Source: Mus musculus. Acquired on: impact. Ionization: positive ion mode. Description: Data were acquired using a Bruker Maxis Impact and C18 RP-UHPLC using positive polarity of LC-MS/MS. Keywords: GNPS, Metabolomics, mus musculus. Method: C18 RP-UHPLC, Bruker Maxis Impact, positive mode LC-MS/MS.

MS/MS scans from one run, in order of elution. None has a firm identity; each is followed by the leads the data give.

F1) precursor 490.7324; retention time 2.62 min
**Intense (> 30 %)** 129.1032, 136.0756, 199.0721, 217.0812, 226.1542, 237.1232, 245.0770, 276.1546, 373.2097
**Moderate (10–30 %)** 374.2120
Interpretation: By mass alone: 136.0756 C8H10NO+.

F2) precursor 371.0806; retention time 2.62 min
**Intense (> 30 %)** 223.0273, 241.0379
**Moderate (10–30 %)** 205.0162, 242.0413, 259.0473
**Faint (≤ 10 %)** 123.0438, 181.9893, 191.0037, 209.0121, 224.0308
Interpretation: Likely metal adduct ion.

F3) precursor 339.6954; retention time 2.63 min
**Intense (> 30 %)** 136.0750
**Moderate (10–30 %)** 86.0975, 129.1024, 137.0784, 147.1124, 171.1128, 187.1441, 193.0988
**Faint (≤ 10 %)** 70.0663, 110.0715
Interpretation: By mass alone: 129.1024 C6H13N2O+, 110.0715 C5H8N3+.

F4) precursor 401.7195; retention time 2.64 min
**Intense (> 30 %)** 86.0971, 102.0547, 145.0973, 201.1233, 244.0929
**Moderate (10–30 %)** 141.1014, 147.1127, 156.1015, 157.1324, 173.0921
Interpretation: By mass alone: 173.0921 C7H13N2O3+, 156.1015 C8H14NO2+, 147.1127 C6H15N2O2+, 145.0973 C6H13N2O2+, 102.0547 C4H8NO2+.

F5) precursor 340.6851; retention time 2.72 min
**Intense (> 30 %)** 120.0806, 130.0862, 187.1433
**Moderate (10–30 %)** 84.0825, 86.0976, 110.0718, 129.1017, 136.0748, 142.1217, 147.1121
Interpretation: By mass alone: 130.0862 C6H12NO2+, 120.0806 C8H10N+.

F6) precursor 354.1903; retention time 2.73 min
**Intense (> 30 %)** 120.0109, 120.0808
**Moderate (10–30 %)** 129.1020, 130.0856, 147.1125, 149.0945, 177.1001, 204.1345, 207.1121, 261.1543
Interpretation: By mass alone: 147.1125 C6H15N2O2+, 129.1020 C6H13N2O+, 120.0808 C8H10N+.

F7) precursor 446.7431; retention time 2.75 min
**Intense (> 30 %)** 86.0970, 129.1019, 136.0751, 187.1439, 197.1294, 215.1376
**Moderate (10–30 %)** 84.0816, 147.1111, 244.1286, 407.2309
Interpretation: By mass alone: 129.1019 C6H13N2O+.

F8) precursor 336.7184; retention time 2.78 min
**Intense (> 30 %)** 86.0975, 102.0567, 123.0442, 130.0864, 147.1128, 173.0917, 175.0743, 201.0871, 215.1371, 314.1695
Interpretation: By mass alone: 130.0864 C6H12NO2+, 123.0442 C7H7O2+.

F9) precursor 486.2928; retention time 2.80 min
**Intense (> 30 %)** 215.1387 [C10H19N2O3+]
**Moderate (10–30 %)** 157.0966 [C7H13N2O2+], 157.1331 [C8H17N2O+], 185.0923 [C8H13N2O3+], 185.1277 [C9H17N2O2+], 216.1426, 302.1702 [C13H24N3O5+]
**Faint (≤ 10 %)** 70.0667, 86.0974, 284.1610 [C13H22N3O4+]
Interpretation: C22H40N5O7+; most likely C22H39N5O7 as [M+H]+. No structure assigned. This scan alone may not settle the call.

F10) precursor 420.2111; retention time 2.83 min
**Intense (> 30 %)** 86.0974, 120.0811 [C8H10N+], 201.1236 [C9H17N2O3+], 234.1425
**Moderate (10–30 %)** 129.1026 [C6H13N2O+], 141.1022 [C7H13N2O+], 147.1130 [C6H15N2O2+], 156.1029, 159.0920 [C10H11N2+], 221.1272
Interpretation: Ion formula probably C19H31N3NaO6+. This ion alone may not settle the call.

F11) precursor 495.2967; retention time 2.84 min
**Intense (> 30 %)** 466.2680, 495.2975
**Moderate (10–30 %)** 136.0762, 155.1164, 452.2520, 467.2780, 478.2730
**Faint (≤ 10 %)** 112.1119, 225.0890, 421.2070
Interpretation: C28H39N4O4+; most likely C28H38N4O4 as [M+H]+. No structure assigned.

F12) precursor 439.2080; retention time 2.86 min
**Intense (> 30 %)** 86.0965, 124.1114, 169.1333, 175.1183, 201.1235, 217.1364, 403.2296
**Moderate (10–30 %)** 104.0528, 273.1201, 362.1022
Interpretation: By mass alone: 169.1333 C9H17N2O+, 86.0965 C5H12N+.

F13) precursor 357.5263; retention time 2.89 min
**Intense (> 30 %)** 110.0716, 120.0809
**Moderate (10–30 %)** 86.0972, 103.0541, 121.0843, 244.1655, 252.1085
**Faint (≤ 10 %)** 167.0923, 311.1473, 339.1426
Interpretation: By mass alone: 120.0809 C8H10N+, 110.0716 C5H8N3+, 103.0541 C8H7+.

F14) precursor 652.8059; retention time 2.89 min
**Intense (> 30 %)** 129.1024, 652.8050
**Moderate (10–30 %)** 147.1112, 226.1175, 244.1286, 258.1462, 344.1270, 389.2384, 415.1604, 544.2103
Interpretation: By mass alone: 129.1024 C6H13N2O+.

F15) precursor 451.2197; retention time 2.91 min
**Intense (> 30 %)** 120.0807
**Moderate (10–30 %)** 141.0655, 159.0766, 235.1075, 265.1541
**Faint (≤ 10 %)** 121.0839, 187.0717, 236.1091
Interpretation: By mass alone: 159.0766 C6H11N2O3+, 141.0655 C6H9N2O2+, 120.0807 C8H10N+.

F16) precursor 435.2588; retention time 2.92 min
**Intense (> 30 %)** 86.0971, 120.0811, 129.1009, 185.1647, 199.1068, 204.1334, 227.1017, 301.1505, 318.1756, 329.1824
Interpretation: By mass alone: 120.0811 C8H10N+.

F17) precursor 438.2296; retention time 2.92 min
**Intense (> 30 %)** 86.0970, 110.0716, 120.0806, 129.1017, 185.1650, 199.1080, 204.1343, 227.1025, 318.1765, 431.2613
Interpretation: By mass alone: 120.0806 C8H10N+, 110.0716 C5H8N3+.

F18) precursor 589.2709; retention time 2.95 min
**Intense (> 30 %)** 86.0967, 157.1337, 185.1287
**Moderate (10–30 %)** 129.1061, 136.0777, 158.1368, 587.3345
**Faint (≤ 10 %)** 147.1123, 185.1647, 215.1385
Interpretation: By mass alone: 157.1337 C8H17N2O+, 147.1123 C6H15N2O2+, 86.0967 C5H12N+.

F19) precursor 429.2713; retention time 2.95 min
**Intense (> 30 %)** 201.1232 [C9H17N2O3+]
**Moderate (10–30 %)** 70.0674, 86.0979, 110.0706 [C5H8N3+], 136.0737, 173.1303, 215.1372, 229.1537 [C11H21N2O3+]
**Faint (≤ 10 %)** 183.1120 [C9H15N2O2+], 202.1281
Interpretation: C20H37N4O6+; most likely C20H36N4O6 as [M+H]+. No structure assigned. This scan alone may not settle the call.
Structure candidates for C20H36N4O6 [M+H]+, most likely first: CCC(C)C(NC(=O)C1CCCN1C(=O)C(NC(=O)C(N)C(C)O)C(C)C)C(=O)O (in silico): 7%; CC(C)CC(NC(=O)C1CCCN1C(=O)C(NC(=O)C(N)C(C)O)C(C)C)C(=O)O (in silico): 5%; something else: 88%

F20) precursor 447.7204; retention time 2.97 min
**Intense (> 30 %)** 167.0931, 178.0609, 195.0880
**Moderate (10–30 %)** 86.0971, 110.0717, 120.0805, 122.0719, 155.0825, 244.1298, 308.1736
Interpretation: By mass alone: 120.0805 C8H10N+.

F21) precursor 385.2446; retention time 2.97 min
**Intense (> 30 %)** 129.1011, 229.1536 [C11H21N2O3+]
**Moderate (10–30 %)** 70.0661, 86.0978, 157.1340 [C8H17N2O+]
**Faint (≤ 10 %)** 72.0828, 143.1170 [C7H15N2O+], 203.1403, 215.1367, 230.1569
Interpretation: C18H33N4O5+; most likely C18H32N4O5 as [M+H]+. No structure assigned. This scan alone may not settle the call.

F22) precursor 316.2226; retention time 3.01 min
**Intense (> 30 %)** 86.0973 [C5H12N+], 146.0599 [C9H8NO+], 157.1337 [C8H17N2O+], 188.0699
**Moderate (10–30 %)** 132.1012 [C6H14NO2+], 144.0794, 159.0923 [C10H11N2+], 205.0962
**Faint (≤ 10 %)** 189.0725, 231.0537
Interpretation: Ion formula probably C15H30N3O4+. This scan alone may not settle the call.

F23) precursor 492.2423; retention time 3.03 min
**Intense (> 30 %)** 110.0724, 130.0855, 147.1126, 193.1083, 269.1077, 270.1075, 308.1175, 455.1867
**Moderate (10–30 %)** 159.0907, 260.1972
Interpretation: By mass alone: 147.1126 C6H15N2O2+.

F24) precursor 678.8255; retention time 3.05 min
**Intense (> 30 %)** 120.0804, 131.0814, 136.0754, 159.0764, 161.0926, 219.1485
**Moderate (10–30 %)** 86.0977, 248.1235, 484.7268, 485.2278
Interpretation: By mass alone: 159.0764 C6H11N2O3+, 136.0754 C8H10NO+, 131.0814 C5H11N2O2+, 120.0804 C8H10N+.

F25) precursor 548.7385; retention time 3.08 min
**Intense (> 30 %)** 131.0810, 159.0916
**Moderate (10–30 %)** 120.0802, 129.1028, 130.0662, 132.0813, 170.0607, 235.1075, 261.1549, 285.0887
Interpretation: By mass alone: 159.0916 C10H11N2+, 131.0810 C5H11N2O2+, 120.0802 C8H10N+.

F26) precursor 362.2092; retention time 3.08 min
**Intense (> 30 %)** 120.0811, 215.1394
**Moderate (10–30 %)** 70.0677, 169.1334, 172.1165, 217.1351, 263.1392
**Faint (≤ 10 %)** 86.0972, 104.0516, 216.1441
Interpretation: By mass alone: 169.1334 C9H17N2O+, 120.0811 C8H10N+.

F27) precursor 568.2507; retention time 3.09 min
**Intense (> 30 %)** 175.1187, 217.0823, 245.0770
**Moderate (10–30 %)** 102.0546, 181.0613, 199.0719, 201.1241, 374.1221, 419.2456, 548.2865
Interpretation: By mass alone: 102.0546 C4H8NO2+.

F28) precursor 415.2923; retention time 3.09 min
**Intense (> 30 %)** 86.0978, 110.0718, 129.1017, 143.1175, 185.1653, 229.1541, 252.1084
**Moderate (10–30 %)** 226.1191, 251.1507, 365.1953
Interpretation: By mass alone: 143.1175 C7H15N2O+, 129.1017 C6H13N2O+.

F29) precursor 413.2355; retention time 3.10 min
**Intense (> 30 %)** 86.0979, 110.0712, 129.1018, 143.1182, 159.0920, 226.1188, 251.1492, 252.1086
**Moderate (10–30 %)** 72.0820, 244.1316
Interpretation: By mass alone: 159.0920 C10H11N2+, 143.1182 C7H15N2O+, 129.1018 C6H13N2O+, 110.0712 C5H8N3+.

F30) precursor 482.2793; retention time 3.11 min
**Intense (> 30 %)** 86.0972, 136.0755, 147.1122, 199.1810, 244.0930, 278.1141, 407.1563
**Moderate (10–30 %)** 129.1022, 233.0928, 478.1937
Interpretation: By mass alone: 147.1122 C6H15N2O2+, 136.0755 C8H10NO+, 129.1022 C6H13N2O+.

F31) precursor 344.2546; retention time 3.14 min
**Intense (> 30 %)** 86.0980, 229.1550 [C11H21N2O3+]
**Moderate (10–30 %)** 70.0673, 120.0801 [C8H10N+], 230.1570
**Faint (≤ 10 %)** 110.0738, 170.0633, 183.1470, 185.1663, 199.1787
Interpretation: C17H34N3O4+; most likely C17H33N3O4 as [M+H]+. No structure assigned. This scan alone may not settle the call.
Structure candidates for C17H33N3O4 [M+H]+, most likely first: Leu-Val-Ile, CCC(C)C(NC(=O)C(NC(=O)C(N)CC(C)C)C(C)C)C(=O)O: 15%; Ile-Val-Leu, CCC(C)C(N)C(=O)NC(C(=O)NC(CC(C)C)C(=O)O)C(C)C: 5%; Leu-Val-Leu, CC(C)CC(N)C(=O)NC(C(=O)NC(CC(C)C)C(=O)O)C(C)C: 4%; Val-Ile-Ile, CCC(C)C(NC(=O)C(NC(=O)C(N)C(C)C)C(C)CC)C(=O)O: 4%; something else: 72%

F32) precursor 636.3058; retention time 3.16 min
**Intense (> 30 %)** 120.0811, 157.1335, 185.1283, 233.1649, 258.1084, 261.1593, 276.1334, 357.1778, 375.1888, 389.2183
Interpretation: By mass alone: 157.1335 C8H17N2O+, 120.0811 C8H10N+.

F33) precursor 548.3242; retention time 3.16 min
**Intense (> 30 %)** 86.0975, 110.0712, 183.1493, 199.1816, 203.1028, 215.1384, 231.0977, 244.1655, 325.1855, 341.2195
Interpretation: Ion formula probably C27H50NO8S+. This spectrum alone may not be enough to confirm it.

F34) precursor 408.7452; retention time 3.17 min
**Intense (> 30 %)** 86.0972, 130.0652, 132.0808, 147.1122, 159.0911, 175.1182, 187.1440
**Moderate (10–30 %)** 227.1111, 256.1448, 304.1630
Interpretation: By mass alone: 159.0911 C10H11N2+, 147.1122 C6H15N2O2+, 132.0808 C9H10N+, 130.0652 C9H8N+.
